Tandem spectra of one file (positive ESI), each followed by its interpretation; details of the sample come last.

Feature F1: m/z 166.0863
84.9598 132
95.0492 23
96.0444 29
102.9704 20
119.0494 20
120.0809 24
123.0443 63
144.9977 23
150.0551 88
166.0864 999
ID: Likely formula C9H11NO2 ([M+H]+, ion C9H12NO2+). RT = 0.3 min.
Peak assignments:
- 166.0864 = precursor
- 150.0551 = C8H8NO2+
- 123.0443 = C7H7O2+
- 120.0809 = C8H10N+
- 119.0494 = C8H7O+
- 96.0444 = C5H6NO+
- 95.0492 = C6H7O+

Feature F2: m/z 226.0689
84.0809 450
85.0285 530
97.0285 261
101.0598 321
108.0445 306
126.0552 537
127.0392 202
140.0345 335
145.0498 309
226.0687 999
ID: Ion formula probably C8H13NNaO5+. Another ion of the same compound would help confirm this. RT = 0.3 min.
Peak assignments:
- 226.0687 = precursor
- 145.0498 = C6H9O4+
- 140.0345 = C6H6NO3+
- 127.0392 = C6H7O3+
- 126.0552 = C6H8NO2+
- 108.0445 = C6H6NO+
- 101.0598 = C5H9O2+
- 97.0285 = C5H5O2+
- 85.0285 = C4H5O2+
- 84.0809 = C5H10N+

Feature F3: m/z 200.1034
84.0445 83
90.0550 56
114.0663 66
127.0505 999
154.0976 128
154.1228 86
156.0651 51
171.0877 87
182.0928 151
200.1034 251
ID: Ion formula probably C8H14N3O3+. RT = 0.3 min.
Peak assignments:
- 200.1034 = precursor
- 182.0928 = C8H12N3O2+
- 156.0651 = C7H10NO3+
- 154.0976 = C7H12N3O+
- 127.0505 = C5H7N2O2+
- 114.0663 = C4H8N3O+
- 90.0550 = C3H8NO2+
- 84.0445 = C4H6NO+

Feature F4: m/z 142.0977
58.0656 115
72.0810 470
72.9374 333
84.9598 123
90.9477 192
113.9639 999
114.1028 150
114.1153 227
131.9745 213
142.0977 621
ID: The ion is C6H12N3O+. A better scan would help confirm this. Some main peaks are unassigned, so the spectrum may be mixed. RT = 0.3 min

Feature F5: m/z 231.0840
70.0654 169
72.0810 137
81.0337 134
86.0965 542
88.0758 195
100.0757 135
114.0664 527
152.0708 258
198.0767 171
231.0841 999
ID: Low-mass fragments fit 152.0708 C8H10NO2+, 114.0664 C4H8N3O+, 100.0757 C5H10NO+, 88.0758 C4H10NO+, 81.0337 C5H5O+, 72.0810 C4H10N+, 70.0654 C4H8N+. Often a marker: 70.0654 (proline immonium); isomers are possible. Formula: undetermined. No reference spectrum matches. RT = 0.3 min

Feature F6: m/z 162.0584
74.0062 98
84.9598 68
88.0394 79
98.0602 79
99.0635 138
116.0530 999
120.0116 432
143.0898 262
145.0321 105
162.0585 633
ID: Tentatively S-allyl-L-cysteine, C=CCSCC(N)C(=O)O (C6H11NO2S, [M+H]+). RT = 0.4 min.
Ranked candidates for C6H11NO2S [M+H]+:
- S-allyl-L-cysteine, C=CCSCC(N)C(=O)O 0.55
- 6-methylthiomorpholine-3-carboxylic acid, CC1CNC(C(=O)O)CS1 0.05
- 5-methylthiomorpholine-3-carboxylic acid, CC1CSCC(C(=O)O)N1 0.03
- something else 0.37
Peak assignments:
- 162.0585 = precursor
- 145.0321 = C6H9O2S+
- 120.0116 = C3H6NO2S+
- 116.0530 = C5H10NS+
- 98.0602 = C5H8NO+
- 88.0394 = C3H6NO2+
- 74.0062 = C2H4NS+

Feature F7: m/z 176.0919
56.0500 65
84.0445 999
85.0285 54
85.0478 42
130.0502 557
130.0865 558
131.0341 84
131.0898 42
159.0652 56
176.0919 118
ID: [M+H]+ of C7H13NO4, probably Poly(gamma-ethyl L-glutamate), CCOC(=O)CCC(N)C(=O)O. RT = 0.4 min.
Ranked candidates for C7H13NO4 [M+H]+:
- Poly(gamma-ethyl L-glutamate), CCOC(=O)CCC(N)C(=O)O 0.76
- something else 0.24
Peak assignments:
- 176.0919 = precursor
- 159.0652 = C7H11O4+
- 131.0341 = C5H7O4+
- 130.0865 = C6H12NO2+
- 130.0502 = C5H8NO3+
- 85.0285 = C4H5O2+
- 84.0445 = C4H6NO+
- 56.0500 = C3H6N+

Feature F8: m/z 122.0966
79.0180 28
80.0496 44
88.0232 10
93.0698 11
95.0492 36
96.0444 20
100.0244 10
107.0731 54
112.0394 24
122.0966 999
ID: Ion formula probably C8H12N+. RT = 0.4 min

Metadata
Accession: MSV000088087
